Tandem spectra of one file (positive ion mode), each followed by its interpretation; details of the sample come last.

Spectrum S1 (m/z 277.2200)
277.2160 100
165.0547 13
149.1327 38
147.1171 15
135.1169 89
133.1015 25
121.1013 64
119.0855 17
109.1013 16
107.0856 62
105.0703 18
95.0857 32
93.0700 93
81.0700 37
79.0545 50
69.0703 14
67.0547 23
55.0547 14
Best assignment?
By mass alone: 69.0703 C5H9+, 67.0547 C5H7+, 55.0547 C4H7+. Ranked ion formulas (unconfirmed): C15H33O2S+ 0.18. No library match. Eluted at 5.9 min.

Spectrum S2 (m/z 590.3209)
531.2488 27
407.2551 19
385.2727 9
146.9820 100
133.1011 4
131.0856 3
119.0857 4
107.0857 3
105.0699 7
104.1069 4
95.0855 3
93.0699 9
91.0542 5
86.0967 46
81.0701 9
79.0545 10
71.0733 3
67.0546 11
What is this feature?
Mass differences fit C3H9N to 531.2488. A weak lead: LPC 22:6, C30H50NO7P, [M+Na]+. (p = 0.60). Eluted at 6.0 min.

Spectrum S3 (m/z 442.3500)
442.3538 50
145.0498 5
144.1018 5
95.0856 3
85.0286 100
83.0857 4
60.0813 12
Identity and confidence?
By mass alone: 145.0498 C6H9O4+, 85.0286 C4H5O2+, 60.0813 C3H10N+. Formula: undetermined. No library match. Eluted at 6.0 min.

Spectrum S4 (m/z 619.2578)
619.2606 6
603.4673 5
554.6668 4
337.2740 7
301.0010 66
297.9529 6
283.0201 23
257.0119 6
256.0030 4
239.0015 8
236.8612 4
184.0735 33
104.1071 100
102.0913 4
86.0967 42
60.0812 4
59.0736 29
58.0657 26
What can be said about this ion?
By mass alone: 104.1071 C5H14NO+, 86.0967 C5H12N+, 58.0657 C3H8N+. Formula: undetermined. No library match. Eluted at 6.0 min.

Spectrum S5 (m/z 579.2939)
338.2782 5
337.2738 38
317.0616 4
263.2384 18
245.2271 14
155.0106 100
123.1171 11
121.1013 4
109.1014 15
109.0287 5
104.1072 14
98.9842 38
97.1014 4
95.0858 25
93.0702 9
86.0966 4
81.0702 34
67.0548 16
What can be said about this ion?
Best ion formula, uncertain: C27H48O11P+. (p = 0.81). Eluted at 6.0 min.

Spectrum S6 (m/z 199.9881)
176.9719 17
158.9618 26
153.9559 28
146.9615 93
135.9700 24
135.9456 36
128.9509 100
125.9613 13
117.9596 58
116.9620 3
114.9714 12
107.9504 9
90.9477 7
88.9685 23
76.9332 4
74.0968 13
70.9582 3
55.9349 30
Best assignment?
Reads as inorganic or metal-containing ion. (p = 0.80). Eluted at 6.1 min.

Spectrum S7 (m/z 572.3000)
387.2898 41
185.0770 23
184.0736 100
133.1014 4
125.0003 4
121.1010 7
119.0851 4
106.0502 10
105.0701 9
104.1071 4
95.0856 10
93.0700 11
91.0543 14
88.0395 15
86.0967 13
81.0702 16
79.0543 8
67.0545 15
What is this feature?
A weak lead: LPS 22:5, C28H46NO9P, [M+H]+. (p = 0.64). Eluted at 6.1 min.

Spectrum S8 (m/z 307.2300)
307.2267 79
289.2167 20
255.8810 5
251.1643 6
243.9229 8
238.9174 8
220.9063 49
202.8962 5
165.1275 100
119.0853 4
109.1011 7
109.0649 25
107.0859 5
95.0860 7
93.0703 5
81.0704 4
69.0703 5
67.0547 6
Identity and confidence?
By mass alone: 107.0859 C8H11+, 95.0860 C7H11+, 67.0547 C5H7+. Formula: undetermined. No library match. Eluted at 6.1 min.

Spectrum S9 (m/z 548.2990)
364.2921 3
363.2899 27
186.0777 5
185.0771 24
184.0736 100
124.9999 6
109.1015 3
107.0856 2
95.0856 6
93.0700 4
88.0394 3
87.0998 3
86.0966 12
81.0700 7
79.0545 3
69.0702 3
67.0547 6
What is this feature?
A weak lead: LPS 20:3, C26H46NO9P, [M+H]+. (p = 0.50). Eluted at 6.1 min.

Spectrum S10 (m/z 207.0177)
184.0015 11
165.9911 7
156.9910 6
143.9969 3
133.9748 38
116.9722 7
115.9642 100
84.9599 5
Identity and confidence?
Reads as inorganic or metal-containing ion. This scan alone may not settle the call. (p = 0.78). Eluted at 6.1 min.

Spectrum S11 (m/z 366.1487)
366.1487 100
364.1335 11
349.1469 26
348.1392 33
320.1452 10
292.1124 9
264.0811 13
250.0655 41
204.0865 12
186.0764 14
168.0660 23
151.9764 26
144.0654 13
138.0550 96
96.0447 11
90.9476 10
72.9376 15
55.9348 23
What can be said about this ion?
Mass differences fit H2O to 348.1392. Best ion formula, uncertain: C17H24N3O4S+. (p = 0.54). Eluted at 6.2 min.

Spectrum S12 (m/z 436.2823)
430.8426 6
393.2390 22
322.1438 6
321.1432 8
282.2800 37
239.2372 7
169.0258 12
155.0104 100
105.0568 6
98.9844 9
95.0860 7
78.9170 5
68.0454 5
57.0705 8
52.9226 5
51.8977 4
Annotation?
Probably LPE 16:0, C21H44NO7P, as [M+H-H2O]+. (p = 0.70). Eluted at 6.2 min.

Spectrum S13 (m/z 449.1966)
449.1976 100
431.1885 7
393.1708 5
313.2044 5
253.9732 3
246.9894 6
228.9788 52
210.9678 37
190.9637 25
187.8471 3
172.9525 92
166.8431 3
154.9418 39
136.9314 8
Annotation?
Ranked ion formulas (unconfirmed): C22H34NaO6S+ 0.11. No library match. Eluted at 6.2 min.

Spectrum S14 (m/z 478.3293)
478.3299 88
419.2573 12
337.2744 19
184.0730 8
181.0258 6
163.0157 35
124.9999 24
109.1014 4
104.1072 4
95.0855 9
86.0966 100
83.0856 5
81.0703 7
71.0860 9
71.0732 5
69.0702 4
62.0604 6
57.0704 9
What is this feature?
Mass differences fit C3H9N to 419.2573. Probably LPC 16:0, C24H50NO7P, as [M+H-H2O]+. (p = 0.80). Eluted at 6.2 min.

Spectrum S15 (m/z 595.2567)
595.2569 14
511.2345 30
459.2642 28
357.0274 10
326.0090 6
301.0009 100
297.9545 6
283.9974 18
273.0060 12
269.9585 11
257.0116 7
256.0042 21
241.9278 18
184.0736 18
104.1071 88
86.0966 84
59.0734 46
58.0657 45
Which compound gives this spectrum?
By mass alone: 104.1071 C5H14NO+, 86.0966 C5H12N+, 58.0657 C3H8N+. Formula: undetermined. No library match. Eluted at 6.2 min.

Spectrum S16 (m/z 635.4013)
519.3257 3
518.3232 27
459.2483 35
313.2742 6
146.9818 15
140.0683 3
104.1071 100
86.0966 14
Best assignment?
By mass alone: 104.1071 C5H14NO+, 86.0966 C5H12N+. Formula: undetermined. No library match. Eluted at 6.2 min.

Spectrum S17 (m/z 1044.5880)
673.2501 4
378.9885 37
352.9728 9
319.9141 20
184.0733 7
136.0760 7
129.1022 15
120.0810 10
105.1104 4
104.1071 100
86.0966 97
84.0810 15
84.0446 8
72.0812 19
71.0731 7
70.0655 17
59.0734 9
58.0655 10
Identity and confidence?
By mass alone: 104.1071 C5H14NO+, 86.0966 C5H12N+, 72.0812 C4H10N+. Formula: undetermined. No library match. Eluted at 6.2 min.

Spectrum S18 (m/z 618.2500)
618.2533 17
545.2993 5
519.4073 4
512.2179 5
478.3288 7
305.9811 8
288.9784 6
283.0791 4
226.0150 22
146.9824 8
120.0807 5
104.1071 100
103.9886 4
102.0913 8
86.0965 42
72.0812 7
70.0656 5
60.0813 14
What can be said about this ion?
By mass alone: 104.1071 C5H14NO+, 86.0965 C5H12N+, 60.0813 C3H10N+. Formula: undetermined. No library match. Eluted at 6.2 min.

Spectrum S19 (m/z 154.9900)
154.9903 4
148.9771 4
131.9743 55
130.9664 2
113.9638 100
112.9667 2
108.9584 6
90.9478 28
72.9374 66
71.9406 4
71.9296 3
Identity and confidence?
Reads as inorganic or metal-containing ion. (p = 0.80). Eluted at 6.2 min.

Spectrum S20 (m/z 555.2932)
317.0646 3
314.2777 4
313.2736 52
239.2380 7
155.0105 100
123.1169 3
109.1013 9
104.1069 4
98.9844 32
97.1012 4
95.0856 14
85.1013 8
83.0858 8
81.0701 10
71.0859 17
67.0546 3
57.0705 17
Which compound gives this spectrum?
Probably LPI 16:0, C25H49O12P, as [M+H-H2O]+. (p = 0.82). Eluted at 6.3 min.

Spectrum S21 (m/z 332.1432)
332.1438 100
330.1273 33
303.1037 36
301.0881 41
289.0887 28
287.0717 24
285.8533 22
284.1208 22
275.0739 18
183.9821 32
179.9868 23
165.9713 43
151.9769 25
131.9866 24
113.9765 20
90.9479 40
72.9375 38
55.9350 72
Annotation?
Reads as iron adduct ion (FeC18H28O2+). (p = 0.89). Eluted at 6.3 min.

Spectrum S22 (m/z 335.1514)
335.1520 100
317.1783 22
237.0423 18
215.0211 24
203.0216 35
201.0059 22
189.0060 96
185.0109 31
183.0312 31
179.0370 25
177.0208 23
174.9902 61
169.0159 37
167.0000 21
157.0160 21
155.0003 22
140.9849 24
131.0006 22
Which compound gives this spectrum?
Reads as nickel adduct ion (NiC16H27N3O+). (p = 0.84). Eluted at 6.3 min.

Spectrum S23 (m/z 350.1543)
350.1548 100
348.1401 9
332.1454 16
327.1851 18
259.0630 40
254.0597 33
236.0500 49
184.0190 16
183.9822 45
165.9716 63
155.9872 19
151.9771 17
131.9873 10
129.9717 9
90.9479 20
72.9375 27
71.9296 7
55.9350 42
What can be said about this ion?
Reads as iron adduct ion (FeC18H30O3+). (p = 0.92). Eluted at 6.3 min.

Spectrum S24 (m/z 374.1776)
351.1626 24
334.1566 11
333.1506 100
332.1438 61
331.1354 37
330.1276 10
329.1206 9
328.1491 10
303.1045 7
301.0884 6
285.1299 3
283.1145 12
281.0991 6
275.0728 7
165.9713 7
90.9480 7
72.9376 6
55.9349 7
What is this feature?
Reads as metal adduct ion. (p = 0.58). Eluted at 6.3 min.

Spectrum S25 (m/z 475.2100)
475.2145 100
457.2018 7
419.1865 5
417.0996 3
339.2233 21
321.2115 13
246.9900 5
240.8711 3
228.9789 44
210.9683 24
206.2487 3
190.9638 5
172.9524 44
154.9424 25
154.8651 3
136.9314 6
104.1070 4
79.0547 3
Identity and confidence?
By mass alone: 104.1070 C5H14NO+, 79.0547 C6H7+. Formula: undetermined. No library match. Eluted at 6.3 min.

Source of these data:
Organism: Mus musculus
Instrument: Q Exactive
Extract: methanol-water (1:1)
Method: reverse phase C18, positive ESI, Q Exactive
Material: ileum
Title: ABX 3D Mouse Plates 1-16
Accession: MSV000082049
